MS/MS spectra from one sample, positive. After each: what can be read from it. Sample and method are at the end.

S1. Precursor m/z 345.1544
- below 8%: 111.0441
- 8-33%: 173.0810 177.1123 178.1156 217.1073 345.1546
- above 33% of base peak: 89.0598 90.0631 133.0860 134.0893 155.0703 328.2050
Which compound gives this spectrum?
Ion formula probably C16H25O8+. tR 3.0 min.
Peaks: 345.1546 = precursor; 217.1073 = C10H17O5+ loss of C6H8O3; 177.1123 = C8H17O4+ loss of C8H8O4; 173.0810 = C8H13O4+ loss of C8H12O4; 155.0703 = C8H11O3+ loss of C8H14O5; 133.0860 = C6H13O3+; 111.0441 = C6H7O2+; 89.0598 = C4H9O2+

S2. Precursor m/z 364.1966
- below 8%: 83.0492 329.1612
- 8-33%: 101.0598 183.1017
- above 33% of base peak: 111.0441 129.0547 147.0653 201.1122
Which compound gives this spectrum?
Tentatively 6-[4-(5-carboxypentanoyloxy)butoxy]-6-oxohexanoic acid, O=C(O)CCCCC(=O)OCCCCOC(=O)CCCCC(=O)O or a related isomer (C16H26O8, [M+NH4]+). Class: Carboxylic acids and derivatives. tR 3.0 min.
Possible structures for C16H26O8 [M+NH4]+ (probability): 6-[4-(5-carboxypentanoyloxy)butoxy]-6-oxohexanoic acid, O=C(O)CCCCC(=O)OCCCCOC(=O)CCCCC(=O)O: 41%; 6-[3-(5-carboxypentanoyloxy)butoxy]-6-oxohexanoic acid, CC(CCOC(=O)CCCCC(=O)O)OC(=O)CCCCC(=O)O: 15%; none of these: 44%
Peaks: 201.1122 = C10H17O4+ loss of C6H13NO4; 183.1017 = C10H15O3+ loss of C6H15NO5; 147.0653 = C6H11O4+; 129.0547 = C6H9O3+; 111.0441 = C6H7O2+; 101.0598 = C5H9O2+; 83.0492 = C5H7O+

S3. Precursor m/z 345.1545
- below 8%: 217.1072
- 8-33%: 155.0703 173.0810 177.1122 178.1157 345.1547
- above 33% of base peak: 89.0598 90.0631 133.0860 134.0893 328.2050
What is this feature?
Ion formula probably C16H25O8+. tR 3.1 min.
Peaks: 345.1547 = precursor; 217.1072 = C10H17O5+ loss of C6H8O3; 177.1122 = C8H17O4+ loss of C8H8O4; 173.0810 = C8H13O4+ loss of C8H12O4; 155.0703 = C8H11O3+ loss of C8H14O5; 133.0860 = C6H13O3+; 89.0598 = C4H9O2+

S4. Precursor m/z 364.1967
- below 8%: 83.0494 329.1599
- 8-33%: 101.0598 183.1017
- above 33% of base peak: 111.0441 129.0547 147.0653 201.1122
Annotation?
Tentatively 6-[4-(5-carboxypentanoyloxy)butoxy]-6-oxohexanoic acid, O=C(O)CCCCC(=O)OCCCCOC(=O)CCCCC(=O)O or a related isomer (C16H26O8, [M+NH4]+). Class: Carboxylic acids and derivatives. tR 3.1 min.
Possible structures for C16H26O8 [M+NH4]+ (probability): 6-[4-(5-carboxypentanoyloxy)butoxy]-6-oxohexanoic acid, O=C(O)CCCCC(=O)OCCCCOC(=O)CCCCC(=O)O: 41%; 6-[3-(5-carboxypentanoyloxy)butoxy]-6-oxohexanoic acid, CC(CCOC(=O)CCCCC(=O)O)OC(=O)CCCCC(=O)O: 15%; none of these: 44%
Peaks: 329.1599 = C16H25O7+ loss of H2O + NH3; 201.1122 = C10H17O4+ loss of C6H13NO4; 183.1017 = C10H15O3+ loss of C6H15NO5; 147.0653 = C6H11O4+; 129.0547 = C6H9O3+; 111.0441 = C6H7O2+; 101.0598 = C5H9O2+; 83.0494 = C5H7O+

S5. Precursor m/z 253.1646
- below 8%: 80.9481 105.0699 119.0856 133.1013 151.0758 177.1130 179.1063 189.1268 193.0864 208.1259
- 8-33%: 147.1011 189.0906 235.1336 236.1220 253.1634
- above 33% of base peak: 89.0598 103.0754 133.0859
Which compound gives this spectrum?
[M+H]+ of C11H24O6, probably 2,5,8,11,14-Pentaoxahexadecan-16-ol, COCCOCCOCCOCCOCCO. Class: Organooxygen compounds. tR 3.2 min.
Possible structures for C11H24O6 [M+H]+ (probability): 2,5,8,11,14-Pentaoxahexadecan-16-ol, COCCOCCOCCOCCOCCO: 77%; none of these: 23%
Peaks: 253.1634 = precursor; 177.1130 = C8H17O4+ loss of C3H8O2; 151.0758 = C9H11O2+ loss of C2H14O4; 147.1011 = C7H15O3+ (*CCOCCOCCOC); 133.1013 = C10H13+ loss of CH12O6; 133.0859 = C6H13O3+ loss of C5H12O3; 119.0856 = C9H11+ loss of C2H14O6; 105.0699 = C8H9+ loss of C3H16O6; 103.0754 = C5H11O2+ (*CCOCCOC); 89.0598 = C4H9O2+ loss of C7H16O4

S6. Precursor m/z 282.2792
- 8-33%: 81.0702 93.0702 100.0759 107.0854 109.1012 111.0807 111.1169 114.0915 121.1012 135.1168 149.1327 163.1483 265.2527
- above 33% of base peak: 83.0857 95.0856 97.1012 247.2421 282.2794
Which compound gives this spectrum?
Tentatively the lipid FA 18:1 amide (C18H35NO, [M+H]+). tR 3.2 min.
Peaks: 282.2794 = precursor; 265.2527 = C18H33O+ loss of NH3; 247.2421 = C18H31+ loss of H2O + NH3; 149.1327 = C11H17+ loss of C7H19NO; 135.1168 = C10H15+ loss of C8H21NO; 121.1012 = C9H13+ loss of C9H23NO; 114.0915 = C6H12NO+ loss of C12H24; 111.1169 = C8H15+ loss of C10H21NO; 111.0807 = C7H11O+ loss of C11H25N; 109.1012 = C8H13+ loss of C10H23NO; 107.0854 = C8H11+ loss of C10H25NO; 100.0759 = C5H10NO+ loss of C13H26; 97.1012 = C7H13+ loss of C11H23NO; 95.0856 = C7H11+ loss of C11H25NO; 93.0702 = C7H9+ loss of C11H27NO; 83.0857 = C6H11+ loss of C12H25NO; 81.0702 = C6H9+

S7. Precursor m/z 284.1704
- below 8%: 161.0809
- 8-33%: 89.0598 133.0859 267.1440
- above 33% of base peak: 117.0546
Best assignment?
Tentatively COC(=O)COCCOCCOCCOCCO (C11H22O7, [M+NH4]+). Class: Carboxylic acids and derivatives. tR 3.2 min.
Possible structures for C11H22O7 [M+NH4]+ (probability): COC(=O)COCCOCCOCCOCCO: 69%; none of these: 31%
Peaks: 267.1440 = C11H23O7+ loss of NH3; 133.0859 = C6H13O3+ loss of C5H13NO4; 117.0546 = C5H9O3+ loss of C6H17NO4; 89.0598 = C4H9O2+ loss of C7H17NO5

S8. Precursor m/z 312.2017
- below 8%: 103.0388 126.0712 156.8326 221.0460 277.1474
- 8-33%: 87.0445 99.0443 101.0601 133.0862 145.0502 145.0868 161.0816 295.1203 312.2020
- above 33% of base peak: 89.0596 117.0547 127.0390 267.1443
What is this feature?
Ion C13H30NO7+, likely [M+NH4]+ of C13H26O7; structure open. tR 3.2 min.
Possible structures for C13H26O7 [M+NH4]+ (probability): CCOCCOCCOCCOCCOCC(=O)OC: 8%; CCOC(=O)CCOCCOCCOCCOCCO: 7%; none of these: 85%
Peaks: 312.2020 = precursor; 267.1443 = C11H23O7+ loss of C2H7N; 161.0816 = C7H13O4+ loss of C6H17NO3; 145.0868 = C7H13O3+ loss of C6H17NO4; 145.0502 = C6H9O4+ loss of C7H21NO3; 133.0862 = C6H13O3+ loss of C7H17NO4; 127.0390 = C6H7O3+ loss of C7H23NO4; 117.0547 = C5H9O3+ loss of C8H21NO4; 103.0388 = C4H7O3+; 101.0601 = C5H9O2+; 99.0443 = C5H7O2+; 89.0596 = C4H9O2+; 87.0445 = C4H7O2+

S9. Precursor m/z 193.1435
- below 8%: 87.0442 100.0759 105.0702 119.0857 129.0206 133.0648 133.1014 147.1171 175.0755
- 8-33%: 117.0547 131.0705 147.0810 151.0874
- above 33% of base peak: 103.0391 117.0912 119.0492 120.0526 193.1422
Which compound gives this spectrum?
Ion C9H21O4+, likely [M+H]+ of C9H20O4; structure open. tR 3.2 min.

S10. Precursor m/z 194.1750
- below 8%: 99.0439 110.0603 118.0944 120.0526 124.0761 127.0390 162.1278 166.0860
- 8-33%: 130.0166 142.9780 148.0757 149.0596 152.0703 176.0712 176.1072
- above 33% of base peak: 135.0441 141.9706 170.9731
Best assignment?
No annotation. tR 3.2 min.

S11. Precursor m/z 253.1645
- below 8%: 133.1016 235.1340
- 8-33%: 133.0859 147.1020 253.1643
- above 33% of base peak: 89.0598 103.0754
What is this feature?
[M+H]+ of C11H24O6, probably 2,5,8,11,14-Pentaoxahexadecan-16-ol, COCCOCCOCCOCCOCCO. Class: Organooxygen compounds. tR 3.3 min.
Possible structures for C11H24O6 [M+H]+ (probability): 2,5,8,11,14-Pentaoxahexadecan-16-ol, COCCOCCOCCOCCOCCO: 81%; none of these: 19%
Peaks: 253.1643 = precursor; 147.1020 = C7H15O3+ (*CCOCCOCCOC); 133.1016 = C10H13+ loss of CH12O6; 133.0859 = C6H13O3+ loss of C5H12O3; 103.0754 = C5H11O2+ (*CCOCCOC); 89.0598 = C4H9O2+ loss of C7H16O4

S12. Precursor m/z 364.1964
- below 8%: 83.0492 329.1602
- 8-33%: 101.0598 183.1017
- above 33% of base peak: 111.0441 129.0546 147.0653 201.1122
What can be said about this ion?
Tentatively 6-[4-(5-carboxypentanoyloxy)butoxy]-6-oxohexanoic acid, O=C(O)CCCCC(=O)OCCCCOC(=O)CCCCC(=O)O or a related isomer (C16H26O8, [M+NH4]+). Class: Carboxylic acids and derivatives. tR 3.3 min.
Possible structures for C16H26O8 [M+NH4]+ (probability): 6-[4-(5-carboxypentanoyloxy)butoxy]-6-oxohexanoic acid, O=C(O)CCCCC(=O)OCCCCOC(=O)CCCCC(=O)O: 41%; 6-[3-(5-carboxypentanoyloxy)butoxy]-6-oxohexanoic acid, CC(CCOC(=O)CCCCC(=O)O)OC(=O)CCCCC(=O)O: 15%; none of these: 44%
Peaks: 329.1602 = C16H25O7+ loss of H2O + NH3; 201.1122 = C10H17O4+ loss of C6H13NO4; 183.1017 = C10H15O3+ loss of C6H15NO5; 147.0653 = C6H11O4+; 129.0546 = C6H9O3+; 111.0441 = C6H7O2+; 101.0598 = C5H9O2+; 83.0492 = C5H7O+

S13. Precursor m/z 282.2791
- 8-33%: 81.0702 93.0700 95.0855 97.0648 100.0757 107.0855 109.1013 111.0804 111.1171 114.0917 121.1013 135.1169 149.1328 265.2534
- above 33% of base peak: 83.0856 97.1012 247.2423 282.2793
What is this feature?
Tentatively the lipid FA 18:1 amide (C18H35NO, [M+H]+). tR 3.3 min.
Peaks: 282.2793 = precursor; 265.2534 = C18H33O+ loss of NH3; 247.2423 = C18H31+ loss of H2O + NH3; 149.1328 = C11H17+ loss of C7H19NO; 135.1169 = C10H15+ loss of C8H21NO; 121.1013 = C9H13+ loss of C9H23NO; 114.0917 = C6H12NO+ loss of C12H24; 111.1171 = C8H15+ loss of C10H21NO; 111.0804 = C7H11O+ loss of C11H25N; 109.1013 = C8H13+ loss of C10H23NO; 107.0855 = C8H11+ loss of C10H25NO; 100.0757 = C5H10NO+ loss of C13H26; 97.1012 = C7H13+ loss of C11H23NO; 97.0648 = C6H9O+ loss of C12H27N; 95.0855 = C7H11+ loss of C11H25NO; 93.0700 = C7H9+ loss of C11H27NO; 83.0856 = C6H11+ loss of C12H25NO; 81.0702 = C6H9+

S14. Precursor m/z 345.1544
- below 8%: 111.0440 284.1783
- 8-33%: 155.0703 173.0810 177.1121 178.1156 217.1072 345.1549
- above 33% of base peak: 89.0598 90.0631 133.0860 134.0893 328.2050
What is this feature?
Ion formula probably C16H25O8+. May be an in-source fragment. tR 3.3 min.
Peaks: 345.1549 = precursor; 217.1072 = C10H17O5+ loss of C6H8O3; 177.1121 = C8H17O4+ loss of C8H8O4; 173.0810 = C8H13O4+ loss of C8H12O4; 155.0703 = C8H11O3+ loss of C8H14O5; 133.0860 = C6H13O3+; 111.0440 = C6H7O2+; 89.0598 = C4H9O2+

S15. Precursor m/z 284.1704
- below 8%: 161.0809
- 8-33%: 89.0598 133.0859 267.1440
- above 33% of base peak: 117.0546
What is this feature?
Tentatively COC(=O)COCCOCCOCCOCCO (C11H22O7, [M+NH4]+). Class: Carboxylic acids and derivatives. tR 3.4 min.
Possible structures for C11H22O7 [M+NH4]+ (probability): COC(=O)COCCOCCOCCOCCO: 69%; none of these: 31%
Peaks: 267.1440 = C11H23O7+ loss of NH3; 133.0859 = C6H13O3+ loss of C5H13NO4; 117.0546 = C5H9O3+ loss of C6H17NO4; 89.0598 = C4H9O2+ loss of C7H17NO5

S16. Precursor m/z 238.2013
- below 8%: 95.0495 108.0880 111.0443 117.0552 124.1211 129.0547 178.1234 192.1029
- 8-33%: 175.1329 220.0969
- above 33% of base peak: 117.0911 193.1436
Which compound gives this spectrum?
Ion formula probably C11H28NO4+. Class: Organooxygen compounds. tR 3.4 min.
Possible structures for C11H24O4 [M+NH4]+ (probability): 1-[1-(1-ethoxypropan-2-yloxy)propan-2-yloxy]propan-2-ol, CCOCC(C)OCC(C)OCC(C)O: 12%; 3-[3-(3-ethoxypropoxy)propoxy]propan-1-ol, CCOCCCOCCCOCCCO: 5%; none of these: 83%
Peaks: 193.1436 = C9H21O4+ loss of C2H7N; 175.1329 = C9H19O3+ loss of C2H9NO; 117.0911 = C6H13O2+ loss of C5H15NO2; 117.0552 = C5H9O3+ loss of C6H19NO; 95.0495 = C6H7O+ loss of C5H21NO3

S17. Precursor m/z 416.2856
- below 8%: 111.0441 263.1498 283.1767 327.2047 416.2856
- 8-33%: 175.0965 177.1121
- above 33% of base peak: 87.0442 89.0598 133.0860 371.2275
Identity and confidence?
Ion C18H42NO9+, likely [M+NH4]+ of C18H38O9; structure open. Class: Organooxygen compounds. tR 3.4 min.
Possible structures for C18H38O9 [M+NH4]+ (probability): 3,6,9,12,15,18,21,24-octaoxahexacosan-1-ol, CCOCCOCCOCCOCCOCCOCCOCCOCCO: 41%; none of these: 59%
Peaks: 416.2856 = precursor; 371.2275 = C16H35O9+ loss of C2H7N; 177.1121 = C8H17O4+; 175.0965 = C8H15O4+; 133.0860 = C6H13O3+; 111.0441 = C6H7O2+; 89.0598 = C4H9O2+; 87.0442 = C4H7O2+

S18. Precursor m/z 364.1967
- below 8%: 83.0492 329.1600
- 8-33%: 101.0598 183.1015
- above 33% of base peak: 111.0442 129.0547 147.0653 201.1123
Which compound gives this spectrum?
Tentatively 6-[4-(5-carboxypentanoyloxy)butoxy]-6-oxohexanoic acid, O=C(O)CCCCC(=O)OCCCCOC(=O)CCCCC(=O)O or a related isomer (C16H26O8, [M+NH4]+). Class: Carboxylic acids and derivatives. tR 3.4 min.
Possible structures for C16H26O8 [M+NH4]+ (probability): 6-[4-(5-carboxypentanoyloxy)butoxy]-6-oxohexanoic acid, O=C(O)CCCCC(=O)OCCCCOC(=O)CCCCC(=O)O: 41%; 6-[3-(5-carboxypentanoyloxy)butoxy]-6-oxohexanoic acid, CC(CCOC(=O)CCCCC(=O)O)OC(=O)CCCCC(=O)O: 15%; none of these: 44%
Peaks: 329.1600 = C16H25O7+ loss of H2O + NH3; 201.1123 = C10H17O4+ loss of C6H13NO4; 183.1015 = C10H15O3+ loss of C6H15NO5; 147.0653 = C6H11O4+; 129.0547 = C6H9O3+; 111.0442 = C6H7O2+; 101.0598 = C5H9O2+; 83.0492 = C5H7O+

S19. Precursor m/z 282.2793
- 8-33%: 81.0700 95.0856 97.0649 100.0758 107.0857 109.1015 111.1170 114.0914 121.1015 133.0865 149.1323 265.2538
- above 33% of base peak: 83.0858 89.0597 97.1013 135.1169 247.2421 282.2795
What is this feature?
Tentatively the lipid FA 18:1 amide (C18H35NO, [M+H]+). tR 3.4 min.
Peaks: 282.2795 = precursor; 265.2538 = C18H33O+ loss of NH3; 247.2421 = C18H31+ loss of H2O + NH3; 149.1323 = C11H17+ loss of C7H19NO; 135.1169 = C10H15+ loss of C8H21NO; 121.1015 = C9H13+ loss of C9H23NO; 114.0914 = C6H12NO+ loss of C12H24; 111.1170 = C8H15+ loss of C10H21NO; 109.1015 = C8H13+ loss of C10H23NO; 107.0857 = C8H11+ loss of C10H25NO; 100.0758 = C5H10NO+ loss of C13H26; 97.1013 = C7H13+ loss of C11H23NO; 97.0649 = C6H9O+ loss of C12H27N; 95.0856 = C7H11+ loss of C11H25NO; 83.0858 = C6H11+ loss of C12H25NO; 81.0700 = C6H9+

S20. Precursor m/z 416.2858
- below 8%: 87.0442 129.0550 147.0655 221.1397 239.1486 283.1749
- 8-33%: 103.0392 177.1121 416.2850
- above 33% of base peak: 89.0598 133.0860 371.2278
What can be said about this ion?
Ion C18H42NO9+, likely [M+NH4]+ of C18H38O9; structure open. Class: Organooxygen compounds. tR 3.5 min.
Possible structures for C18H38O9 [M+NH4]+ (probability): 3,6,9,12,15,18,21,24-octaoxahexacosan-1-ol, CCOCCOCCOCCOCCOCCOCCOCCOCCO: 41%; none of these: 59%
Peaks: 416.2850 = precursor; 371.2278 = C16H35O9+ loss of C2H7N; 283.1749 = C12H27O7+ loss of C6H15NO2; 239.1486 = C10H23O6+ loss of C8H19NO3; 177.1121 = C8H17O4+; 147.0655 = C6H11O4+; 133.0860 = C6H13O3+; 129.0550 = C6H9O3+; 103.0392 = C4H7O3+; 89.0598 = C4H9O2+; 87.0442 = C4H7O2+

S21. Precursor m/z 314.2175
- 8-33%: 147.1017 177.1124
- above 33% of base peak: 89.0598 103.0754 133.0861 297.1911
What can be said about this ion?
[M+NH4]+ of C13H28O7, probably hexaethylene glycol monomethyl ether, COCCOCCOCCOCCOCCOCCO. Class: Organooxygen compounds. tR 3.5 min.
Possible structures for C13H28O7 [M+NH4]+ (probability): hexaethylene glycol monomethyl ether, COCCOCCOCCOCCOCCOCCO: 80%; none of these: 20%
Peaks: 297.1911 = C13H29O7+ loss of NH3; 147.1017 = C7H15O3+ (*CCOCCOCCOC); 133.0861 = C6H13O3+ loss of C7H19NO4; 103.0754 = C5H11O2+ (*CCOCCOC); 89.0598 = C4H9O2+

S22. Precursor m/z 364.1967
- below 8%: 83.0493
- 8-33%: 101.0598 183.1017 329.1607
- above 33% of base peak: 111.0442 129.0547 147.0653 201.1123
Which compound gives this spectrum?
Tentatively 6-[4-(5-carboxypentanoyloxy)butoxy]-6-oxohexanoic acid, O=C(O)CCCCC(=O)OCCCCOC(=O)CCCCC(=O)O or a related isomer (C16H26O8, [M+NH4]+). Class: Carboxylic acids and derivatives. tR 3.5 min.
Possible structures for C16H26O8 [M+NH4]+ (probability): 6-[4-(5-carboxypentanoyloxy)butoxy]-6-oxohexanoic acid, O=C(O)CCCCC(=O)OCCCCOC(=O)CCCCC(=O)O: 41%; 6-[3-(5-carboxypentanoyloxy)butoxy]-6-oxohexanoic acid, CC(CCOC(=O)CCCCC(=O)O)OC(=O)CCCCC(=O)O: 15%; none of these: 44%
Peaks: 329.1607 = C16H25O7+ loss of H2O + NH3; 201.1123 = C10H17O4+ loss of C6H13NO4; 183.1017 = C10H15O3+ loss of C6H15NO5; 147.0653 = C6H11O4+; 129.0547 = C6H9O3+; 111.0442 = C6H7O2+; 101.0598 = C5H9O2+; 83.0493 = C5H7O+

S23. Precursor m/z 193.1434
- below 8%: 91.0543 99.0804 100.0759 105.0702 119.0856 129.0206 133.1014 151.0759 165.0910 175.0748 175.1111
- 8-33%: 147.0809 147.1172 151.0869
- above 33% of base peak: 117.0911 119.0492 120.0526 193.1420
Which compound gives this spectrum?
Small ions: 117.0911 C6H13O2+. tR 3.5 min.

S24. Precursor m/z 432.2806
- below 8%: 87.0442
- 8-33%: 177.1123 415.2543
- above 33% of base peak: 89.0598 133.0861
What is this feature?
[M+NH4]+ of C18H38O10, probably Nonaethylene glycol, OCCOCCOCCOCCOCCOCCOCCOCCOCCO. Class: Organooxygen compounds. tR 3.6 min.
Possible structures for C18H38O10 [M+NH4]+ (probability): Nonaethylene glycol, OCCOCCOCCOCCOCCOCCOCCOCCOCCO: 88%; none of these: 12%
Peaks: 415.2543 = C18H39O10+ loss of NH3; 177.1123 = C8H17O4+ (*CCOCCOCCOCCO); 133.0861 = C6H13O3+ (*CCOCCOCCO); 89.0598 = C4H9O2+ (*CCOCCO); 87.0442 = C4H7O2+

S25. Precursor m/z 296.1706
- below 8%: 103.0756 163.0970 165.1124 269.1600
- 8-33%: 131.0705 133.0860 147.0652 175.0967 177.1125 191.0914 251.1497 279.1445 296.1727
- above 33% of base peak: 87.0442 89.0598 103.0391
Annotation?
Tentatively 1,4,7,10,13,16-hexaoxacyclooctadecan-2-one, O=C1COCCOCCOCCOCCOCCO1 (C12H22O7, [M+NH4]+). tR 3.6 min.
Possible structures for C12H22O7 [M+NH4]+ (probability): 1,4,7,10,13,16-hexaoxacyclooctadecan-2-one, O=C1COCCOCCOCCOCCOCCO1: 66%; none of these: 34%
Peaks: 296.1727 = precursor; 279.1445 = C12H23O7+ loss of NH3; 269.1600 = C11H25O7+ loss of HCN; 251.1497 = C11H23O6+ loss of CH3NO; 191.0914 = C8H15O5+ loss of C4H11NO2; 177.1125 = C8H17O4+ loss of C4H9NO3; 175.0967 = C8H15O4+ loss of C4H11NO3; 165.1124 = C7H17O4+ loss of C5H9NO3; 163.0970 = C7H15O4+ loss of C5H11NO3; 147.0652 = C6H11O4+ loss of C6H15NO3; 133.0860 = C6H13O3+ loss of C6H13NO4; 131.0705 = C6H11O3+ loss of C6H15NO4; 103.0756 = C5H11O2+ loss of C7H15NO5; 103.0391 = C4H7O3+ loss of C8H19NO4; 89.0598 = C4H9O2+; 87.0442 = C4H7O2+

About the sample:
Source given for the study: environmental samples
Instrument: Q Exactive
Study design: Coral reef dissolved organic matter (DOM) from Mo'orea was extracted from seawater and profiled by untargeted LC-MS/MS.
Material: seawater DOM (PPL extract)
Method: Q Exactive LC-MS/MS, PPL extract
Setting: coral reef, Mo'orea
Project: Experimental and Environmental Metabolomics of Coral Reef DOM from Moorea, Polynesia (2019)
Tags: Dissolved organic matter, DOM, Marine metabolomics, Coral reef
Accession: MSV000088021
